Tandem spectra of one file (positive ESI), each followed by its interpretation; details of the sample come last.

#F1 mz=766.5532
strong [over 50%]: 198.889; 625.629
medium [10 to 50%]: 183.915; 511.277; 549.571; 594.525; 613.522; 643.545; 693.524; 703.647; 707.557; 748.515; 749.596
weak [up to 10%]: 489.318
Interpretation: Ion formula probably C40H81NO10P+. Some main peaks are unassigned, so the spectrum may be mixed. RT 43.6 min.

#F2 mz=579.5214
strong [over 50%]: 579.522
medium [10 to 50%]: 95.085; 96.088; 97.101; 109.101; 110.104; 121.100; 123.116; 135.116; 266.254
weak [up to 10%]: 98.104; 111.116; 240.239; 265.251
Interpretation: Low-mass fragments fit 135.116 C10H15+, 123.116 C9H15+, 121.100 C9H13+, 111.116 C8H15+, 109.101 C8H13+, 97.101 C7H13+, 95.085 C7H11+. Formula candidates: C39H67N2O+, score 0.10. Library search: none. RT 43.8 min.

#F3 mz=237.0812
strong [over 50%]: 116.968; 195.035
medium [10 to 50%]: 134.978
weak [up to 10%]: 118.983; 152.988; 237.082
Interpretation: Likely calcium adduct ion: CaC8H21O3S+. Estimated probability 0.93. RT 43.8 min.

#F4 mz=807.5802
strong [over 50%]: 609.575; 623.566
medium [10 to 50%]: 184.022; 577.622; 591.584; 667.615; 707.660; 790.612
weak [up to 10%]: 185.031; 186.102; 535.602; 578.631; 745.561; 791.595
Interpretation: Ion formula probably C42H84N2O10P+. A better scan would help confirm this. RT 43.9 min.

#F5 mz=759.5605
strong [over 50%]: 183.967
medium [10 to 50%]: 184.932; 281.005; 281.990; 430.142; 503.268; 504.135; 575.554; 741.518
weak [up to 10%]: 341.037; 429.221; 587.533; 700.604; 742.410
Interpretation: A weak lead: PE 36:3, C41H76NO8P, [M+NH4]+. RT 43.9 min.

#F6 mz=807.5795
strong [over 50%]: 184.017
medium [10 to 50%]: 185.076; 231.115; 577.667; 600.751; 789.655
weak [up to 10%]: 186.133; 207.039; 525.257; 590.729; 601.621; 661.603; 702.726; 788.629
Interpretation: Probably PC 34:2;O2, C42H80NO10P, as [M+NH4]+. A better scan would help confirm this. Estimated probability 0.74. RT 44.3 min.
Peak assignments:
- m/z 185.076 C4H13N2O6+
- m/z 207.039 C9H7N2O4+
- m/z 231.115 C18H15+

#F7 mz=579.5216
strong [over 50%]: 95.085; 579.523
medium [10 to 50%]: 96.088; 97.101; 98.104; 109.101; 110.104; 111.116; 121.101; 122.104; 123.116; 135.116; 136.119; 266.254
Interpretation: Low-mass fragments fit 135.116 C10H15+, 123.116 C9H15+, 121.101 C9H13+, 111.116 C8H15+, 109.101 C8H13+, 97.101 C7H13+, 95.085 C7H11+. No formula scored well. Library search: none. RT 44.8 min.

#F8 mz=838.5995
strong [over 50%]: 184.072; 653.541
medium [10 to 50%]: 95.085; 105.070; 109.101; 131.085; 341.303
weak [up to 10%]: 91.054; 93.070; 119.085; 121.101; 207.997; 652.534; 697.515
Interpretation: Low-mass fragments fit 131.085 C10H11+, 121.101 C9H13+, 119.085 C9H11+, 109.101 C8H13+, 105.070 C8H9+, 95.085 C7H11+, 93.070 C7H9+, 91.054 C7H7+. No formula scored well. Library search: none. RT 45.3 min.

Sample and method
Species: Mus musculus
Mass spectrometer: LTQ Orbitrap Velos Pro
Study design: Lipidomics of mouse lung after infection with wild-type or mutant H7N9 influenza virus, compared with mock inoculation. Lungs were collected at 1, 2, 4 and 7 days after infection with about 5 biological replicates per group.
Sample: time: 4 days; material: lung; method: lipidomics LC-MS/MS positive mode, LTQ Orbitrap Velos Pro
Study: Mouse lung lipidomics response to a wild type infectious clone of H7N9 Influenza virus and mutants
Keywords: omics, lipidomics, H7N9
